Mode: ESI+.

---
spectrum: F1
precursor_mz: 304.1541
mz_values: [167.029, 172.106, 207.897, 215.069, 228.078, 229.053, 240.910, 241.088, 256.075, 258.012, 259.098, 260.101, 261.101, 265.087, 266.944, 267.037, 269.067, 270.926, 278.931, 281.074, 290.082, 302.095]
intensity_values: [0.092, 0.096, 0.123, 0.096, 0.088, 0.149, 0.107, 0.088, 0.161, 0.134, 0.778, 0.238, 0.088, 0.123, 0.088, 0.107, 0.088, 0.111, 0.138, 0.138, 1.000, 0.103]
Ion formula C17H22NO4+; adduct and structure open. A better scan would help confirm this. Some main peaks are unassigned, so the spectrum may be mixed. RT 5.8 min.

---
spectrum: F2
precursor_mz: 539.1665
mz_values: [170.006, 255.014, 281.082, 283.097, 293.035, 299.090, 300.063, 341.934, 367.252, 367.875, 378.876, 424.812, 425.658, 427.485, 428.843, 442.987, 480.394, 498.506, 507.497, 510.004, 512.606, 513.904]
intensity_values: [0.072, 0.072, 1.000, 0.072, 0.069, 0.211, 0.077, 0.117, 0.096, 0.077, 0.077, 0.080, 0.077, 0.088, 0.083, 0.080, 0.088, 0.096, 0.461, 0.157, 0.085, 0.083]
Ion formula probably C30H28NaO8+. RT 5.8 min.

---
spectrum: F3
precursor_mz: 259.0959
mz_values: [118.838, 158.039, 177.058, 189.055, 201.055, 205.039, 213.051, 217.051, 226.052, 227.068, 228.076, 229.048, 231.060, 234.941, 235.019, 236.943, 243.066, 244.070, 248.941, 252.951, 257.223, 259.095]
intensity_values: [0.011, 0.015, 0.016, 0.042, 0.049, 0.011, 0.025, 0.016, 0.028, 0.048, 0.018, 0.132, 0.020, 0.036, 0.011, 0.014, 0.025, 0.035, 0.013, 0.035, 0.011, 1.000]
Ion formula C15H15O4+; adduct and structure open. RT 5.8 min.

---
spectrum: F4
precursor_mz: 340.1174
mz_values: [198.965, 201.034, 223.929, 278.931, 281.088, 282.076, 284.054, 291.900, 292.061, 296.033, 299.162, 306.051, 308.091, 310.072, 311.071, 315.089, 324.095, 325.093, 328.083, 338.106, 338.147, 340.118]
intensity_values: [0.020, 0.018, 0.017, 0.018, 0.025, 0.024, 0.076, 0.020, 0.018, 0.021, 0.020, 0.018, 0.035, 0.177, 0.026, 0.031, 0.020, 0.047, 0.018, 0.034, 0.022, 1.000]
Ion formula probably C19H18NO5+. RT 5.9 min.

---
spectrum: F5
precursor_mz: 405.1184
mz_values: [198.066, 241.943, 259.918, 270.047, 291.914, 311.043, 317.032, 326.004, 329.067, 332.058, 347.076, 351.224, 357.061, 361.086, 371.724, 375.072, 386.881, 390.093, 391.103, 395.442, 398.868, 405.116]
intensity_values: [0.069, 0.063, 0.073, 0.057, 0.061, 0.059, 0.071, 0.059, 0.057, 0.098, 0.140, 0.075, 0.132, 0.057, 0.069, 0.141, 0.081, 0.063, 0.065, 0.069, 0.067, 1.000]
Ion formula C20H21O9+; adduct and structure open. A better scan would help confirm this. RT 5.9 min.

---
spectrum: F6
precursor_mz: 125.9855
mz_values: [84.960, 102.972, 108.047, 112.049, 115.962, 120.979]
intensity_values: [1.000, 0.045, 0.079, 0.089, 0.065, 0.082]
Likely calcium adduct ion: CaC3H4NO2+. RT 6.0 min.

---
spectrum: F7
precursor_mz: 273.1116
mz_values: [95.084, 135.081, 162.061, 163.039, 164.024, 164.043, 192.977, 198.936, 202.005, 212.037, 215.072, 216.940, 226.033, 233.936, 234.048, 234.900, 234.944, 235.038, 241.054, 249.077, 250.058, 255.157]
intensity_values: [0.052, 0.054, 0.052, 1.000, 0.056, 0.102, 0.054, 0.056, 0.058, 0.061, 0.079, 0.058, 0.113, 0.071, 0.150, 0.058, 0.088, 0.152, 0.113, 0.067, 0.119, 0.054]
ion: [null, "C9H11O+", null, "C9H7O3+", null, null, null, null, null, null, null, null, null, null, null, null, null, null, null, null, null, null]
Ion formula probably C16H17O4+. RT 6.0 min.

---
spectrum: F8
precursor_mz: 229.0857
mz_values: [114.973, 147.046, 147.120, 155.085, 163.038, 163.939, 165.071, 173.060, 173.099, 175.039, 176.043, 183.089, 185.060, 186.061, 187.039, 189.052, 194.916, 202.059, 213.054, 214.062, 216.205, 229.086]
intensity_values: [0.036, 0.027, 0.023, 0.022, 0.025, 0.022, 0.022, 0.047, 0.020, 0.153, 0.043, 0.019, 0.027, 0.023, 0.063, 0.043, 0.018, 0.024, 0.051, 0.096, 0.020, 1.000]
Ion formula C14H13O3+; adduct and structure open. RT 6.0 min.

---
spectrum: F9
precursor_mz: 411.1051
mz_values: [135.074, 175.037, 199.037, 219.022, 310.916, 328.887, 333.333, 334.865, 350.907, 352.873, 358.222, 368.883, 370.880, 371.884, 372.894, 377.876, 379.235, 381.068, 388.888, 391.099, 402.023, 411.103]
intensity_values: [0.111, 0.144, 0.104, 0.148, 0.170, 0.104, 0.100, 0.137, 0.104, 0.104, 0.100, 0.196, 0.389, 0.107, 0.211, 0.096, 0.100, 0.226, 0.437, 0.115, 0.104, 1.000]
Ion formula probably C20H20NaO8+. A better scan would help confirm this. Some main peaks are unassigned, so the spectrum may be mixed. RT 6.0 min.

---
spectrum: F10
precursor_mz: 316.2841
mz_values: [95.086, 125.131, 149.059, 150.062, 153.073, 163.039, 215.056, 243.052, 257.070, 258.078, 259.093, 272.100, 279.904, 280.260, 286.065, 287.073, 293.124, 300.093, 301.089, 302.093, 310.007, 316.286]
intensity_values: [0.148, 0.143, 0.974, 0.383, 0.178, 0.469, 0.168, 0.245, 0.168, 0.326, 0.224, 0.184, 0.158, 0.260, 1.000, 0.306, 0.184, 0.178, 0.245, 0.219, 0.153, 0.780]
Ion formula probably C18H38NO3+. RT 6.0 min.

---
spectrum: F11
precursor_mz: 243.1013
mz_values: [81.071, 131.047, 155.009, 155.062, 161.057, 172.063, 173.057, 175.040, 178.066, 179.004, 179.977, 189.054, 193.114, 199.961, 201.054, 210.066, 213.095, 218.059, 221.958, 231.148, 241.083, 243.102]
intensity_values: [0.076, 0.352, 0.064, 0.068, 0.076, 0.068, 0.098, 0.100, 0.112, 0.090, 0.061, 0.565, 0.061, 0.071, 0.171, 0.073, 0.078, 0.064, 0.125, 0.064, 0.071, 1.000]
Ion formula C15H15O3+; adduct and structure open. RT 6.0 min.

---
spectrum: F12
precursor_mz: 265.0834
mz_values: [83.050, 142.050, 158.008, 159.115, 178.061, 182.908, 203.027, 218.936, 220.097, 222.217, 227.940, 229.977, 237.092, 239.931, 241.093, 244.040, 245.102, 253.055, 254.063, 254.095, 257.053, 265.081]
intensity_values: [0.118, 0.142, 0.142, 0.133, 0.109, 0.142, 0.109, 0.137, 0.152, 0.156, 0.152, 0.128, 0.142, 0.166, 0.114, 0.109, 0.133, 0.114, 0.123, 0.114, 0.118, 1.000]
Ion formula C15H14NaO3+; adduct and structure open. This ion alone may not settle the call. Some main peaks are unassigned, so the spectrum may be mixed. RT 6.1 min.

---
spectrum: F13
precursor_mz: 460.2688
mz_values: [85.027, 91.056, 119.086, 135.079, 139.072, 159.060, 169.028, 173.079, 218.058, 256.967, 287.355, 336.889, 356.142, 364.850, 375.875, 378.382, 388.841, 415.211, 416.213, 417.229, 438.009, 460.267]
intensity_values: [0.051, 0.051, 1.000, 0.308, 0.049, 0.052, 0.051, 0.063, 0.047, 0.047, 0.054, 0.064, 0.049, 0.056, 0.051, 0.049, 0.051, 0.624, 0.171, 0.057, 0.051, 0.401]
ion: ["C4H5O2+", null, "C9H11+", "C9H11O+", null, null, null, null, null, null, null, null, null, null, null, null, null, "C24H31O6+", null, null, null, "C26H38NO6+ precursor"]
Ion formula probably C26H38NO6+. RT 6.1 min.

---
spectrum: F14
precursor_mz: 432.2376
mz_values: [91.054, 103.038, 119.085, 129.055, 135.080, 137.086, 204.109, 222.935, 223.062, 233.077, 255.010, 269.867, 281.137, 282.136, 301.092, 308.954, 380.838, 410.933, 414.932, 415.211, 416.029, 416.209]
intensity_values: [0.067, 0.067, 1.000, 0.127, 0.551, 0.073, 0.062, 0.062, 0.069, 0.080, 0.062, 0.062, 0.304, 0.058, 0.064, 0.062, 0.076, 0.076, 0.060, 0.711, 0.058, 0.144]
ion: ["C7H7+", "C4H7O3+", "C9H11+", "C6H9O3+", "C9H11O+", null, null, null, null, null, null, null, "C15H21O5+", null, null, null, null, null, null, "C24H31O6+", null, null]
Ion formula probably C24H34NO6+. RT 6.1 min.

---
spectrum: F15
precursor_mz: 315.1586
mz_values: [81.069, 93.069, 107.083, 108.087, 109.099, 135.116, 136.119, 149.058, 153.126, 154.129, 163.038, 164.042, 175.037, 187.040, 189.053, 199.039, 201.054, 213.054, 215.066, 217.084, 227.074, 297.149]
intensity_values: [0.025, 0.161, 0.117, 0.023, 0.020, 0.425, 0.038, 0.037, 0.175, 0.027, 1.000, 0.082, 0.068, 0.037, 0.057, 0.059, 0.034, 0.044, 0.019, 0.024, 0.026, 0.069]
ion: [null, "C7H9+", null, null, null, "C10H15+", null, null, "C10H17O+", null, "C9H7O3+", null, "C10H7O3+", null, "C11H9O3+", "C12H7O3+", null, "C13H9O3+", null, null, null, null]
Likely formula C19H22O4 ([M+H]+, ion C19H23O4+). RT 6.1 min.
Candidates, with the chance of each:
  0.13 CC(=CCOc1ccc2ccc(=O)oc2c1)CCC1OC1(C)C as [M+H]+
  0.12 Marmin, CC(=CCOc1ccc2ccc(=O)oc2c1)CCC(O)C(C)(C)O as [M+H-H2O]+
  0.06 C=C(C)C(O)CCC(C)=CCOc1ccc2ccc(=O)oc2c1 as [M+H]+
  0.03 7-(8-hydroxy-3,7-dimethylocta-2,6-dienoxy)chromen-2-one, CC(=CCCC(C)=CCOc1ccc2ccc(=O)oc2c1)CO as [M+H]+
  0.66 other

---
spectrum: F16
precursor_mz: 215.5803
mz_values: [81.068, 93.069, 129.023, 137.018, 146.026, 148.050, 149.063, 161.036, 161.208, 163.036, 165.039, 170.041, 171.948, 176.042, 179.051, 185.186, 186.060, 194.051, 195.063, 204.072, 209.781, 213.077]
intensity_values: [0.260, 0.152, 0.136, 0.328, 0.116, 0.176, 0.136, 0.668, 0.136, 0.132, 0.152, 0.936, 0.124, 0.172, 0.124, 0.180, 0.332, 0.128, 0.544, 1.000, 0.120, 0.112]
No formula scored well. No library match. RT 6.1 min.

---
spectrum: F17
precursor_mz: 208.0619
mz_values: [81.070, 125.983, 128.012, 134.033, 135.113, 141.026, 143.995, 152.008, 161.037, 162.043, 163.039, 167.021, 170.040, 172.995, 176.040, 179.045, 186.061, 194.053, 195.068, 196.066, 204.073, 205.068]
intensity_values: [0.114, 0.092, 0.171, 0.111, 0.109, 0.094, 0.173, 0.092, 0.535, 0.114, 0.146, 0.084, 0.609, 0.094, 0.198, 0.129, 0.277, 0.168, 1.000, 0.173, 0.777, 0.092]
Mass differences fit CH3NO to 163.039. No formula scored well. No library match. RT 6.1 min.

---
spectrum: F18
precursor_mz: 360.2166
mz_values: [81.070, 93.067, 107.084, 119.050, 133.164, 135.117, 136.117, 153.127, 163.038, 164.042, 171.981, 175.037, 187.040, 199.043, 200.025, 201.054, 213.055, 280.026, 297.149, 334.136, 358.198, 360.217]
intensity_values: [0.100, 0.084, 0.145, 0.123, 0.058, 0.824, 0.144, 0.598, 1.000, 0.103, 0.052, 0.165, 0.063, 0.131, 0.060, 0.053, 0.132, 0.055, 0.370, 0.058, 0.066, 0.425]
ion: ["C6H9+", null, null, null, null, "C10H15+", null, "C10H17O+", "C9H7O3+", null, null, null, null, null, null, "C12H9O3+", null, null, null, null, null, "C21H30NO4+ precursor"]
Ion formula probably C21H30NO4+. A better scan would help confirm this. RT 6.1 min.

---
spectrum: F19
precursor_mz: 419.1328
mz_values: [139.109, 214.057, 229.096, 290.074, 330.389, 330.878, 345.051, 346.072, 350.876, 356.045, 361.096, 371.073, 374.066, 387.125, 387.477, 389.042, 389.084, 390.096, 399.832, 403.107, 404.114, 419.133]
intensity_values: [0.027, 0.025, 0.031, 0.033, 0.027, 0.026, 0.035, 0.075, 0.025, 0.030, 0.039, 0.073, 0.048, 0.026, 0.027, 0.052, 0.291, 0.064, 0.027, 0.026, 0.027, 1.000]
Likely formula C21H22O9 ([M+H]+, ion C21H23O9+). RT 6.3 min.

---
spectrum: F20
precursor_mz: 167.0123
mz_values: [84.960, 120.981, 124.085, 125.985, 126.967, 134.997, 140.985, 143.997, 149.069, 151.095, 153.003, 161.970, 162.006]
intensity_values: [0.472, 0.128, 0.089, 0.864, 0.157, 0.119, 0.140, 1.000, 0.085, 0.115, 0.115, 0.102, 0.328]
Likely calcium adduct ion: CaC5H7N2O2+. RT 6.3 min.

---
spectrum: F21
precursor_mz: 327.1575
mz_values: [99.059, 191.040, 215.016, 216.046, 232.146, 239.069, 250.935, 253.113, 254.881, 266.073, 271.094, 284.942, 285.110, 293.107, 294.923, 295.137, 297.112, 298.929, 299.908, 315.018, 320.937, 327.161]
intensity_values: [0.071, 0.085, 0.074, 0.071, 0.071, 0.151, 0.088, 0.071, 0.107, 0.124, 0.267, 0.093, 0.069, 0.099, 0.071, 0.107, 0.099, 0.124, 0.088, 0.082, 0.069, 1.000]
Mass differences fit C3H6 to 285.110, C4H8 to 271.094. No formula scored well. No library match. RT 6.4 min.

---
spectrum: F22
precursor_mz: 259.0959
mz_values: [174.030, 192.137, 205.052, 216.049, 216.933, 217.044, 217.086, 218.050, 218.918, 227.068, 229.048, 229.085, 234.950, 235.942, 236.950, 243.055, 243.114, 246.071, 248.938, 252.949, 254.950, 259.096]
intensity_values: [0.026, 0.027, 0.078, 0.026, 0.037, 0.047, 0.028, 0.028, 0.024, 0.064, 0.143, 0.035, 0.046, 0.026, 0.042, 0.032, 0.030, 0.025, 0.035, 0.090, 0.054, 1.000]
Ion formula C15H15O4+; adduct and structure open. RT 6.4 min.

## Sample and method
Species: Citrus sinensis
MS platform: maXis 4G
Study design: Ethanol extracts of sweet orange (Citrus sinensis) trees from Florida orchards were profiled by LC-MS to study citrus greening (HLB). Trees classed as survivors, sick or non-survivors were sampled across groves, rootstocks and scions, in leaf, budwood and root tissue over two years.
Preparation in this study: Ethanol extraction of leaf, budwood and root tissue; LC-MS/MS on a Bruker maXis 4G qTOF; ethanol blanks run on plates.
Run details: material: Leaf; disease rating: 2.5; genotype: rootstock 897 (Cleo x Flying Dragon Trifoliate); strain: Ruby Red scion; extract: ethanol; setting: orchard grove
Data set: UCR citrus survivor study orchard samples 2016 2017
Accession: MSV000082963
